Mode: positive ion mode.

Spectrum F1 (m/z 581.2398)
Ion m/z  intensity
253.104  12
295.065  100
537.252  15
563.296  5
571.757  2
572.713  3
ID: Best ion formula, uncertain: C33H33N4O6+. A better scan would help confirm this. Eluted at 2.4 min.

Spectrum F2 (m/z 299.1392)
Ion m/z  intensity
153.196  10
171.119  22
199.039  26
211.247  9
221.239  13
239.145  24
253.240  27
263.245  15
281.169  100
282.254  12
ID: Best ion formula, uncertain: C17H19N2O3+. A better scan would help confirm this. Eluted at 2.4 min.

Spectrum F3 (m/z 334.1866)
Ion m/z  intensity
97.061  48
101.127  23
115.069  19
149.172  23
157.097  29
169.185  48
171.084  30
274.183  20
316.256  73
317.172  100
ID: Composition C15H28NO7+; not identified further. A better scan would help confirm this. Eluted at 2.5 min.

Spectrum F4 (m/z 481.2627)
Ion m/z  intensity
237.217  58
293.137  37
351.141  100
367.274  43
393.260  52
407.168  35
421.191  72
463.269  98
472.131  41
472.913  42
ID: Composition C20H42NaO11+; not identified further. This ion alone may not settle the call. Eluted at 2.6 min.

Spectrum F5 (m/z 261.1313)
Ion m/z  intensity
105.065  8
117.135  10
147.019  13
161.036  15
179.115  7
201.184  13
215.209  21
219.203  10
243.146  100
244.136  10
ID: Composition C10H22NaO6+; not identified further. This ion alone may not settle the call. Eluted at 2.6 min.

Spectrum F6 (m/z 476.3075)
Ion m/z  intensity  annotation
97.065  5  C6H9O+
99.044  5  C5H7O2+
113.060  5  C6H9O2+
131.071  6  C6H11O3+
133.086  100  C6H13O3+
175.097  3
177.113  34  C8H17O4+
221.139  7  C10H21O5+
415.254  3
459.281  18  C20H43O11+
ID: Likely decaethylene glycol, OCCOCCOCCOCCOCCOCCOCCOCCOCCOCCO (C20H42O11, [M+NH4]+). Class: Organooxygen compounds. Eluted at 2.6 min.
Ranked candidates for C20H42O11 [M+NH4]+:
decaethylene glycol, OCCOCCOCCOCCOCCOCCOCCOCCOCCOCCO: 86%
something else: 14%

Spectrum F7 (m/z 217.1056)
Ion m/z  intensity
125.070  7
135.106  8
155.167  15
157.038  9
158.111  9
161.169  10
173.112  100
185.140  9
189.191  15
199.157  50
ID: No confident formula. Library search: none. Eluted at 2.7 min.

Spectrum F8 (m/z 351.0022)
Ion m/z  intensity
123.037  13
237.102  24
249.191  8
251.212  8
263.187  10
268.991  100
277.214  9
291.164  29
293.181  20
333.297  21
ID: Reads as salt cluster ion (C8H12O8Na5+). A better scan would help confirm this. Eluted at 2.7 min.

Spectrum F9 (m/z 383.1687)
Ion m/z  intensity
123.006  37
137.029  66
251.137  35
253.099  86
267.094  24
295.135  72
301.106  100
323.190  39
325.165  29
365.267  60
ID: Best ion formula, uncertain: C17H28NaO8+. A better scan would help confirm this. Eluted at 2.7 min.

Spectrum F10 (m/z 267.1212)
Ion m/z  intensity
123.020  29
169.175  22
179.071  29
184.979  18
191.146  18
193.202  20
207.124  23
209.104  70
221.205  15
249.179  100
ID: Best ion formula, uncertain: C12H20NaO5+. A better scan would help confirm this. Eluted at 2.8 min.

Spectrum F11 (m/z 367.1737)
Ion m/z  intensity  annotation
123.042  15  C5H8NaO2+
137.058  6  C6H10NaO2+
193.084  5  C9H14NaO3+
203.030  5
237.110  12  C11H18NaO4+
253.105  5  C11H18NaO5+
265.142  6  C13H22NaO4+
279.158  5  C14H24NaO4+
307.152  6  C15H24NaO5+
367.175  100  precursor
ID: Likely formula C17H28O7 ([M+Na]+, ion C17H28NaO7+). Eluted at 2.8 min.

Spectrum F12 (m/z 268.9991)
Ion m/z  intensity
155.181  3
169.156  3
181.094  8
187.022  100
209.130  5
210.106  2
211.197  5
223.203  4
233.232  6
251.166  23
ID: Best ion formula, uncertain: C10H7Cl2N4O+. A better scan would help confirm this. Some main peaks are unassigned, so the spectrum may be mixed. Eluted at 2.8 min.

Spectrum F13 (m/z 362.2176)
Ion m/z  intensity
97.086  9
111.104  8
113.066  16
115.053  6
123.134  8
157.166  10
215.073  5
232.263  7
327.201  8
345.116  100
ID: Composition C17H32NO7+; not identified further. A better scan would help confirm this. Some main peaks are unassigned, so the spectrum may be mixed. Eluted at 3.2 min.

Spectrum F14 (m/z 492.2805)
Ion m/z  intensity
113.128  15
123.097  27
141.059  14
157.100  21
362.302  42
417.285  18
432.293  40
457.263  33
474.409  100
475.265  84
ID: Composition C23H42NO10+; not identified further. A better scan would help confirm this. Eluted at 3.6 min.

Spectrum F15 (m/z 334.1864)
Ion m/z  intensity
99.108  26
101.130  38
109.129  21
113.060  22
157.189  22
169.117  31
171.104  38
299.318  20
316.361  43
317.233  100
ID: Composition C15H28NO7+; not identified further. A better scan would help confirm this. Eluted at 3.6 min.

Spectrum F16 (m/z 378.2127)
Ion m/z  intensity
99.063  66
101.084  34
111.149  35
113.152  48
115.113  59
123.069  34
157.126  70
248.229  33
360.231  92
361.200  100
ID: No confident formula. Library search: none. Eluted at 3.8 min.

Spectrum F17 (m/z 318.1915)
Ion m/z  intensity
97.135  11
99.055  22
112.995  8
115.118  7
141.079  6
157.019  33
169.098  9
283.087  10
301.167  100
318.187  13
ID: Best ion formula, uncertain: C15H28NO6+. A better scan would help confirm this. Eluted at 4.1 min.

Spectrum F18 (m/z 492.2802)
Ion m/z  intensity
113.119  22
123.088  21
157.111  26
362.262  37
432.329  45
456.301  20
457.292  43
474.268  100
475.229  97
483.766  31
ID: Composition C23H42NO10+; not identified further. A better scan would help confirm this. Eluted at 4.1 min.

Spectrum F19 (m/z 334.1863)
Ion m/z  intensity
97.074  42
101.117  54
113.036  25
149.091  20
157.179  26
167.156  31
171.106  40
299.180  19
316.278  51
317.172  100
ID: Composition C15H28NO7+; not identified further. A better scan would help confirm this. Eluted at 4.2 min.

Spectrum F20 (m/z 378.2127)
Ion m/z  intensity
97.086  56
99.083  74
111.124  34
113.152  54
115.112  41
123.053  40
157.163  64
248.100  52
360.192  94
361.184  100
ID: Best ion formula, uncertain: C17H32NO8+. A better scan would help confirm this. Some main peaks are unassigned, so the spectrum may be mixed. Eluted at 4.4 min.

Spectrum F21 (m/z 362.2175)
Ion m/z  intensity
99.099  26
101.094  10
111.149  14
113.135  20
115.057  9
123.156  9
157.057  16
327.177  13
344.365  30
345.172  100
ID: Composition C17H32NO7+; not identified further. A better scan would help confirm this. Some main peaks are unassigned, so the spectrum may be mixed. Eluted at 4.4 min.

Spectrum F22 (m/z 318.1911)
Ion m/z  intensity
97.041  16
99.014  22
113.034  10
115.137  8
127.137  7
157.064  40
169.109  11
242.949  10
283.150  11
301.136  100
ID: Composition C15H28NO6+; not identified further. A better scan would help confirm this. Some main peaks are unassigned, so the spectrum may be mixed. Eluted at 4.5 min.

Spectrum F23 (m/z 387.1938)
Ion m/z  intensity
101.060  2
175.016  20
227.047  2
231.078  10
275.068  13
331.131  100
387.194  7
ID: Losses from the precursor: C4H8 to 331.131. Candidate ion formulas, none certain: C19H32O6P+ (100% of fragment height). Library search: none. Eluted at 4.7 min.

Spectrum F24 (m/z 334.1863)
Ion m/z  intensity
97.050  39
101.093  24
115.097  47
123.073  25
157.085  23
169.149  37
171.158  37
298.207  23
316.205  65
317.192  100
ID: Composition C15H28NO7+; not identified further. A better scan would help confirm this. Eluted at 4.7 min.

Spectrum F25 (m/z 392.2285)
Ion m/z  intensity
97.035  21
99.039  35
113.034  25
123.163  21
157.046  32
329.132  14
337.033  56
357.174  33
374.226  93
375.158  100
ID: Best ion formula, uncertain: C18H34NO8+. A better scan would help confirm this. Eluted at 4.8 min.

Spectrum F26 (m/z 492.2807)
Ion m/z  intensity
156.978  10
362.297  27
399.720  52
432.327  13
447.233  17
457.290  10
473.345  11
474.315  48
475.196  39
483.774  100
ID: Composition C23H42NO10+; not identified further. A better scan would help confirm this. Some main peaks are unassigned, so the spectrum may be mixed. Eluted at 4.9 min.

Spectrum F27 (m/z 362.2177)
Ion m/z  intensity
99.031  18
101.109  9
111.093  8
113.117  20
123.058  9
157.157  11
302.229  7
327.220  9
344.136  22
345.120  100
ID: Composition C17H32NO7+; not identified further. A better scan would help confirm this. Some main peaks are unassigned, so the spectrum may be mixed. Eluted at 5.0 min.

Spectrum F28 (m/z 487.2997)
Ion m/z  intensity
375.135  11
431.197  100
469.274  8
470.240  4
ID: Composition C29H44O4P+; not identified further. A better scan would help confirm this. Some main peaks are unassigned, so the spectrum may be mixed. Eluted at 5.0 min.

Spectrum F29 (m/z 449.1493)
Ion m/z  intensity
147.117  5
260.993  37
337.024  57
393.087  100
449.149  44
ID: Losses from the precursor: C4H8 to 393.087. Candidate ion formulas, none certain: C20H25N4O6S+ (85% of fragment height); C19H31O8P2+ (89% of fragment height). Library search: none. Eluted at 5.1 min.

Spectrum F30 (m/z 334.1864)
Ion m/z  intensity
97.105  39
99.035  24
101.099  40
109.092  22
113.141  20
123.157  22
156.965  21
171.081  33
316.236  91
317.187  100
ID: Composition C15H28NO7+; not identified further. A better scan would help confirm this. Eluted at 5.1 min.

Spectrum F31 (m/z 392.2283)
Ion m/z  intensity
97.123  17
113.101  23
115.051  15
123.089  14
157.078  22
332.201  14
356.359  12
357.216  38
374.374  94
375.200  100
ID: Best ion formula, uncertain: C18H34NO8+. A better scan would help confirm this. Eluted at 5.5 min.

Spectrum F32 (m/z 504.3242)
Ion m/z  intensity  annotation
217.099  4
319.110  7  C17H20O4P+
375.173  100  C21H28O4P+
431.236  60  C25H36O4P+
447.167  2
448.173  3
487.298  19  C29H44O4P+
ID: Best ion formula, uncertain: C29H47NO4P+. Eluted at 5.5 min.
Ranked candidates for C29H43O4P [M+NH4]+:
CC(C)(C)c1cc2c(c(C(C)(C)C)c1)OP(=O)(O)Oc1c(cc(C(C)(C)C)cc1C(C)(C)C)C2: 47%
something else: 53%

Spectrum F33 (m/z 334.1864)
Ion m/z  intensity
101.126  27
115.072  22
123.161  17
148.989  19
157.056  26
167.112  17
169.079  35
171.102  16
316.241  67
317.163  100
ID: Composition C15H28NO7+; not identified further. A better scan would help confirm this. Eluted at 5.6 min.

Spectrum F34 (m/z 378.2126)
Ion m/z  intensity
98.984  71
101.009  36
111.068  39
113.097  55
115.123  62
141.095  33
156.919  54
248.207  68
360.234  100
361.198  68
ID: Fragments with one fitting formula: 115.123 C6H15N2+. No confident formula. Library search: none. Eluted at 5.6 min.

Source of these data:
Organism: Homo sapiens
MS platform: LTQ Velos ETD
Study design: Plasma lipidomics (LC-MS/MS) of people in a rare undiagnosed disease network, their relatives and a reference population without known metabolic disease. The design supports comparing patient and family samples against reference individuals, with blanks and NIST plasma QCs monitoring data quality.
This injection: material: blood plasma; method: LC-MS/MS lipidomics positive mode; clinical group: undiagnosed disease network participant (proband or relative)
Title: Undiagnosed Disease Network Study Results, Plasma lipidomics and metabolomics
